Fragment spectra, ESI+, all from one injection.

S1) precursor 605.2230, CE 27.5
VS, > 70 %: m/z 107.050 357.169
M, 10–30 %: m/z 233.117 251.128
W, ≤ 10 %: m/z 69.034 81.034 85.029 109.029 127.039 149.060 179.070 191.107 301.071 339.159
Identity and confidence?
Best ion formula, uncertain: C30H37O13+. Confidence 0.84.
Peak assignments: 69.034 C4H5O+ | 81.034 C5H5O+ | 85.029 C4H5O2+ | 107.050 C7H7O+ | 127.039 C6H7O3+ | 149.060 C9H9O2+ | 179.070 C10H11O3+ | 191.107 C12H15O2+ | 233.117 C14H17O3+ | 251.128 C14H19O4+ | 339.159 C21H23O4+ | 357.169 C21H25O5+

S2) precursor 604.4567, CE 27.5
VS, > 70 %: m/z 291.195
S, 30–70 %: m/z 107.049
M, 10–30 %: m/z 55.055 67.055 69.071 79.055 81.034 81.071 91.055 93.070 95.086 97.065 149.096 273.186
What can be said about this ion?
Ion C36H62NO6+, likely [M+NH4]+ of C36H58O6; structure open. Confidence 0.88.
Peak assignments: 55.055 C4H7+ | 67.055 C5H7+ | 69.071 C5H9+ | 79.055 C6H7+ | 81.034 C5H5O+ | 81.071 C6H9+ | 91.055 C7H7+ | 93.070 C7H9+ | 95.086 C7H11+ | 97.065 C6H9O+ | 107.049 C7H7O+ | 149.096 C10H13O+ | 273.186 C18H25O2+ | 291.195 C18H27O3+

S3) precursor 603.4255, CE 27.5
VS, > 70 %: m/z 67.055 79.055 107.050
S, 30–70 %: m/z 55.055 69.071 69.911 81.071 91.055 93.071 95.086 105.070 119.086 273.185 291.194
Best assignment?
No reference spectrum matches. Formula: undetermined. Small ions: 119.086 C9H11+, 107.050 C7H7O+, 105.070 C8H9+, 95.086 C7H11+, 91.055 C7H7+.

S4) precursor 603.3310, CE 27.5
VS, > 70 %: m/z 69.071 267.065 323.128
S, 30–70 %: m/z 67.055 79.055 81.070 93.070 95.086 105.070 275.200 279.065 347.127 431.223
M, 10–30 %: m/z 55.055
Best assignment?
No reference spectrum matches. Formula: undetermined. Small ions: 105.070 C8H9+, 95.086 C7H11+, 93.070 C7H9+, 81.070 C6H9+.

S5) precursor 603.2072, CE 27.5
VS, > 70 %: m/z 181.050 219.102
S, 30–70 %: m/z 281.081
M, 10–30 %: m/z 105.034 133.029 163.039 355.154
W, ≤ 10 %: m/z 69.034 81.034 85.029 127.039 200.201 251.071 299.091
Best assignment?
Best ion formula, uncertain: C30H35O13+. Confidence 0.83.
Peak assignments: 69.034 C4H5O+ | 81.034 C5H5O+ | 85.029 C4H5O2+ | 105.034 C7H5O+ | 127.039 C6H7O3+ | 133.029 C8H5O2+ | 163.039 C9H7O3+ | 181.050 C9H9O4+ | 219.102 C13H15O3+ | 251.071 C16H11O3+ | 281.081 C17H13O4+ | 299.091 C17H15O5+ | 355.154 C21H23O5+

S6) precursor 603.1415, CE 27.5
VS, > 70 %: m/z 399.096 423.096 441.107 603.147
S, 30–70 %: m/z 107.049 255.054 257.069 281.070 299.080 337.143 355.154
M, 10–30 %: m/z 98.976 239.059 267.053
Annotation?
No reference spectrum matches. Formula: undetermined. Small ions: 107.049 C7H7O+.

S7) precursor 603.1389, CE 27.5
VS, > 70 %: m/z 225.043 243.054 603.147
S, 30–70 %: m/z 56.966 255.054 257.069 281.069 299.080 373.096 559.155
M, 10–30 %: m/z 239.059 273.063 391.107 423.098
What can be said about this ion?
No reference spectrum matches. Formula: undetermined.

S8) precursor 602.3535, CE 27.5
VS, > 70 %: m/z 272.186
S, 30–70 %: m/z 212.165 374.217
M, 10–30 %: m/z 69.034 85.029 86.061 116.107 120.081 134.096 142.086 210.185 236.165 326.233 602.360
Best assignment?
Best ion formula, uncertain: C30H52NO11+. Confidence 0.57.
Peak assignments: 69.034 C4H5O+ | 85.029 C4H5O2+ | 86.061 C4H8NO+ | 116.107 C6H14NO+ | 120.081 C8H10N+ | 134.096 C9H12N+ | 142.086 C7H12NO2+ | 210.185 C13H24NO+ | 212.165 C12H22NO2+ | 236.165 C14H22NO2+ | 272.186 C14H26NO4+ | 326.233 C18H32NO4+ | 374.217 C18H32NO7+ | 602.360 C30H52NO11+ precursor

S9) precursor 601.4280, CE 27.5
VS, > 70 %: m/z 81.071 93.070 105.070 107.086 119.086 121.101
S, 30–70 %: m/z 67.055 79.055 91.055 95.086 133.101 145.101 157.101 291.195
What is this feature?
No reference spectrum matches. Formula: undetermined. Small ions: 157.101 C12H13+, 145.101 C11H13+, 133.101 C10H13+, 121.101 C9H13+, 119.086 C9H11+, 107.086 C8H11+, 105.070 C8H9+, 95.086 C7H11+, 93.070 C7H9+, 91.055 C7H7+.

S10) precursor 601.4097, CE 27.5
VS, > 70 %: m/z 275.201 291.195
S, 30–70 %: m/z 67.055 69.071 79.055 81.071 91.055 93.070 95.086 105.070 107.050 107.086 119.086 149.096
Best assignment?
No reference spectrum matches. Candidate ion formulas, none certain: C36H57O7+ 0.78. Top candidate: [M+H]+ of C36H56O7. Under C36H57O7+: assigned ions: 291.195 C18H27O3+, 275.201 C18H27O2+, 149.096 C10H13O+, 119.086 C9H11+, 107.086 C8H11+, 107.050 C7H7O+, 105.070 C8H9+, 95.086 C7H11+, 93.070 C7H9+, 91.055 C7H7+, 81.071 C6H9+, 79.055 C6H7+, 69.071 C5H9+, 67.055 C5H7+.

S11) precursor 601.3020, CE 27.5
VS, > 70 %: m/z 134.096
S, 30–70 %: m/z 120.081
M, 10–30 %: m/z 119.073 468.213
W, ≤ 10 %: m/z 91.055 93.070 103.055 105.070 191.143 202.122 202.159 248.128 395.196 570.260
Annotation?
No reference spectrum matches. Formula: undetermined. Small ions: 134.096 C9H12N+, 120.081 C8H10N+.

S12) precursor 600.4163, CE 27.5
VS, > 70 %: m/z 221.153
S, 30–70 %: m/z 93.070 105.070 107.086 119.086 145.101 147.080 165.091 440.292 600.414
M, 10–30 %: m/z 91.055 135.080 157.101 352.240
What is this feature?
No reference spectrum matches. Formula: undetermined. Small ions: 157.101 C12H13+, 145.101 C11H13+, 135.080 C9H11O+, 119.086 C9H11+, 107.086 C8H11+, 105.070 C8H9+, 93.070 C7H9+, 91.055 C7H7+.

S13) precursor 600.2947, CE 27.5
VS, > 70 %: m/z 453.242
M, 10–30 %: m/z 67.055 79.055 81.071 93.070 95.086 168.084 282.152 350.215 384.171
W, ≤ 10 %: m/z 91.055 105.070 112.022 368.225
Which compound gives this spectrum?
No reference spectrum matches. Candidate ion formulas, none certain: C28H46N3O9S+ 0.32. Small ions: 105.070 C8H9+, 95.086 C7H11+, 93.070 C7H9+, 91.055 C7H7+.

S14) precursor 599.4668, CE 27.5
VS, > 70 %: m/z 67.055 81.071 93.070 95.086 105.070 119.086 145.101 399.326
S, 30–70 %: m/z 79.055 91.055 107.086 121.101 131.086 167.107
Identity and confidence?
Best ion formula, uncertain: C38H63O5+.
Peak assignments: 67.055 C5H7+ | 79.055 C6H7+ | 81.071 C6H9+ | 91.055 C7H7+ | 93.070 C7H9+ | 95.086 C7H11+ | 105.070 C8H9+ | 107.086 C8H11+ | 119.086 C9H11+ | 121.101 C9H13+ | 131.086 C10H11+ | 145.101 C11H13+ | 167.107 C10H15O2+ | 399.326 C27H43O2+

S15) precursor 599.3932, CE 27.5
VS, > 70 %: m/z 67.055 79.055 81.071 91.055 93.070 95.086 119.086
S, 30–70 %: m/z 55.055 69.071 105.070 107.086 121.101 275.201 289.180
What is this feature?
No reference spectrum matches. Formula: undetermined. Small ions: 121.101 C9H13+, 119.086 C9H11+, 107.086 C8H11+, 105.070 C8H9+, 95.086 C7H11+, 93.070 C7H9+, 91.055 C7H7+.

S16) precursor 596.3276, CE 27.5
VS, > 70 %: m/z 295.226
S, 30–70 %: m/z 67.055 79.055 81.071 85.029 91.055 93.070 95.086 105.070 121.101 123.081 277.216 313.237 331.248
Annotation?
Best ion formula, uncertain: C27H50NO13+. Confidence 0.78.
Peak assignments: 67.055 C5H7+ | 79.055 C6H7+ | 81.071 C6H9+ | 85.029 C4H5O2+ | 91.055 C7H7+ | 93.070 C7H9+ | 95.086 C7H11+ | 105.070 C8H9+ | 121.101 C9H13+ | 123.081 C8H11O+ | 277.216 C18H29O2+ | 295.226 C18H31O3+ | 313.237 C18H33O4+ | 331.248 C18H35O5+

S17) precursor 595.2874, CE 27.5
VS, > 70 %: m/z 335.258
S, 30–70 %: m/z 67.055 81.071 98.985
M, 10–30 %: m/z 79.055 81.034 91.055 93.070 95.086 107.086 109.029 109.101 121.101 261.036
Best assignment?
A weak lead: LPI 18:3, C27H47O12P, [M+H]+. Confidence 0.70.
Peak assignments: 67.055 C5H7+ | 79.055 C6H7+ | 81.034 C5H5O+ | 81.071 C6H9+ | 91.055 C7H7+ | 93.070 C7H9+ | 95.086 C7H11+ | 98.985 H4O4P+ | 107.086 C8H11+ | 109.029 C6H5O2+ | 109.101 C8H13+ | 121.101 C9H13+ | 335.258 C21H35O3+

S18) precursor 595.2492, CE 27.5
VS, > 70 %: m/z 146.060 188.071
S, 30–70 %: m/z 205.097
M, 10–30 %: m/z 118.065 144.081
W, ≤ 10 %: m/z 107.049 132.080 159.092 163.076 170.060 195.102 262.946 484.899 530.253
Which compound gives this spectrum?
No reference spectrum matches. Candidate ion formulas, none certain: C28H39N2O12+ 0.52. Under C28H39N2O12+: main product ions: 205.097 C11H13N2O2+, 195.102 C11H15O3+, 188.071 C11H10NO2+, 170.060 C11H8NO+, 163.076 C10H11O2+, 159.092 C10H11N2+, 146.060 C9H8NO+, 144.081 C10H10N+, 132.080 C9H10N+, 118.065 C8H8N+.

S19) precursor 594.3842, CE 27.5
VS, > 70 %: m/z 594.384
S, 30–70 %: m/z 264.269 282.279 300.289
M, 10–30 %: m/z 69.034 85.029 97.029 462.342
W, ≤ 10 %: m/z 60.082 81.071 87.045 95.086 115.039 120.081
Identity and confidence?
Best ion formula, uncertain: C29H56NO11+. Confidence 0.63.
Peak assignments: 60.082 C3H10N+ | 69.034 C4H5O+ | 81.071 C6H9+ | 85.029 C4H5O2+ | 87.045 C4H7O2+ | 95.086 C7H11+ | 97.029 C5H5O2+ | 115.039 C5H7O3+ | 120.081 C8H10N+ | 264.269 C18H34N+ | 282.279 C18H36NO+ | 300.289 C18H38NO2+ | 462.342 C24H48NO7+ | 594.384 C29H56NO11+ precursor

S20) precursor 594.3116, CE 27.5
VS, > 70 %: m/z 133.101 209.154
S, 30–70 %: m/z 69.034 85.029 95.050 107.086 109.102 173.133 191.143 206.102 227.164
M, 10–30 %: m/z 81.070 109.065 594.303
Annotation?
Best ion formula, uncertain: C27H48NO13+. Confidence 0.63.
Peak assignments: 69.034 C4H5O+ | 81.070 C6H9+ | 85.029 C4H5O2+ | 95.050 C6H7O+ | 107.086 C8H11+ | 109.065 C7H9O+ | 109.102 C8H13+ | 133.101 C10H13+ | 173.133 C13H17+ | 191.143 C13H19O+ | 206.102 C8H16NO5+ | 209.154 C13H21O2+ | 227.164 C13H23O3+

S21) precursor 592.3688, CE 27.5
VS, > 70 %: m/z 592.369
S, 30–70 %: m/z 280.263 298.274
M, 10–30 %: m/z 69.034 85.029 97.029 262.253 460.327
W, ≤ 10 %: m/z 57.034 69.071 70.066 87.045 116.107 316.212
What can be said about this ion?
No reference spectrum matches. Candidate ion formulas, none certain: C29H54NO11+ 0.73. Under C29H54NO11+: assigned ions: 460.327 C24H46NO7+, 316.212 C16H30NO5+, 298.274 C18H36NO2+, 280.263 C18H34NO+, 262.253 C18H32N+, 97.029 C5H5O2+, 87.045 C4H7O2+, 85.029 C4H5O2+, 69.071 C5H9+, 69.034 C4H5O+, 57.034 C3H5O+. Precursor loses C5H8O4 to 460.327.

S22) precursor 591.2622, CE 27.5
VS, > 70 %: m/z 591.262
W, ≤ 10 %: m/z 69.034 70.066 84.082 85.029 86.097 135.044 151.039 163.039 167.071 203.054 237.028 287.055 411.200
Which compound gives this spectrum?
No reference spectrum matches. Formula: undetermined. Precursor loses C6H12O6 to 411.200. Small ions: 167.071 C9H11O3+, 151.039 C8H7O3+, 69.034 C4H5O+.

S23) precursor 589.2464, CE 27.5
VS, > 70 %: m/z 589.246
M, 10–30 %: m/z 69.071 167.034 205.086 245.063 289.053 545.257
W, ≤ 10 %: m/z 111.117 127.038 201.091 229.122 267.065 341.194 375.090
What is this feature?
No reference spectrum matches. Candidate ion formulas, none certain: C31H41O9S+ 0.12. Precursor loses CO2 to 545.257. Small ions: 111.117 C8H15+.

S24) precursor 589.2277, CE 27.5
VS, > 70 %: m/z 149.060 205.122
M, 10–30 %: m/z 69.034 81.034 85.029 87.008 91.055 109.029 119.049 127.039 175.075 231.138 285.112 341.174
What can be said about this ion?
Ion C30H37O12+, likely [M+H]+ of C30H36O12; structure open. Confidence 0.85.
Peak assignments: 69.034 C4H5O+ | 81.034 C5H5O+ | 85.029 C4H5O2+ | 87.008 C3H3O3+ | 91.055 C7H7+ | 109.029 C6H5O2+ | 119.049 C8H7O+ | 127.039 C6H7O3+ | 149.060 C9H9O2+ | 175.075 C11H11O2+ | 205.122 C13H17O2+ | 231.138 C15H19O2+ | 285.112 C17H17O4+ | 341.174 C21H25O4+

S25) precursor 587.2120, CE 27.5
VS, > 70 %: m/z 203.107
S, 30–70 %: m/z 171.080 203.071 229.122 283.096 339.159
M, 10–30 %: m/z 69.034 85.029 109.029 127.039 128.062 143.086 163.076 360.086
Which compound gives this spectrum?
Ion C30H35O12+, likely [M+H]+ of C30H34O12; structure open. Confidence 0.79.
Peak assignments: 69.034 C4H5O+ | 85.029 C4H5O2+ | 109.029 C6H5O2+ | 127.039 C6H7O3+ | 128.062 C10H8+• | 143.086 C11H11+ | 163.076 C10H11O2+ | 171.080 C12H11O+ | 203.071 C12H11O3+ | 203.107 C13H15O2+ | 229.122 C15H17O2+ | 283.096 C17H15O4+ | 339.159 C21H23O4+

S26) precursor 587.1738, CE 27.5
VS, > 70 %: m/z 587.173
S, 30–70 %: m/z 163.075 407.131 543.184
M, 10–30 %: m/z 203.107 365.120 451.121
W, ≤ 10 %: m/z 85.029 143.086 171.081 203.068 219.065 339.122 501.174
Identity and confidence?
Ion C27H32NaO13+, likely [M+Na]+ of C27H32O13; structure open. Confidence 0.76.
Peak assignments: 85.029 C4H5O2+ | 143.086 C11H11+ | 163.075 C10H11O2+ | 171.081 C12H11O+ | 203.068 C10H12NaO3+ | 203.107 C13H15O2+ | 219.065 C12H11O4+ | 339.122 C18H20NaO5+ | 365.120 C16H22NaO8+ | 407.131 C18H24NaO9+ | 451.121 C19H24NaO11+ | 501.174 C24H30NaO10+ loss of C3H2O3 | 543.184 C26H32NaO11+ loss of CO2 | 587.173 C27H32NaO13+ precursor

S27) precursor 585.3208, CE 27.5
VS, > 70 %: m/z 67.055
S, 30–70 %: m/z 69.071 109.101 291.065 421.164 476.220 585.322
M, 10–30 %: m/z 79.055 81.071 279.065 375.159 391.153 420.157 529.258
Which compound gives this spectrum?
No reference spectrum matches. Formula: undetermined. Precursor loses C4H8 to 529.258. Small ions: 109.101 C8H13+.

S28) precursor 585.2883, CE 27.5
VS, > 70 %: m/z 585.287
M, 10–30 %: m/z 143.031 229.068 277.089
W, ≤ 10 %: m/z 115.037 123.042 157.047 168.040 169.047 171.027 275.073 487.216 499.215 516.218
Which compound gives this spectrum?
Best ion formula, uncertain: C27H46NaO12+. Confidence 0.59.
Peak assignments: 115.037 C3H8NaO3+ | 123.042 C5H8NaO2+ | 143.031 C4H8NaO4+ | 157.047 C5H10NaO4+ | 169.047 C6H10NaO4+ | 171.027 C5H8NaO5+ | 229.068 C8H14NaO6+ | 275.073 C9H16NaO8+ | 277.089 C9H18NaO8+ | 487.216 C21H36NaO11+ loss of C6H10O | 499.215 C22H36NaO11+ loss of C5H10O | 516.218 C22H37NaO12+• | 585.287 C27H46NaO12+ precursor

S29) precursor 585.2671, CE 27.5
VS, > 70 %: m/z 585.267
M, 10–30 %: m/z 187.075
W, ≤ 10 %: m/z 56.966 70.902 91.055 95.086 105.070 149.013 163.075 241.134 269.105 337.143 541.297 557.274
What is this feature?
Best ion formula, uncertain: C30H42NaO10+. Confidence 0.88.
Peak assignments: 91.055 C7H7+ | 95.086 C7H11+ | 105.070 C8H9+ | 163.075 C10H11O2+ | 187.075 C12H11O2+ | 337.143 C21H21O4+ | 557.274 C29H42NaO9+ loss of CO | 585.267 C30H42NaO10+ precursor

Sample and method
Source given for the study: Morus alba
Instrument: Q Exactive
Study: Reference metabolome of Morus alba, several tissues, redundant spectra removed
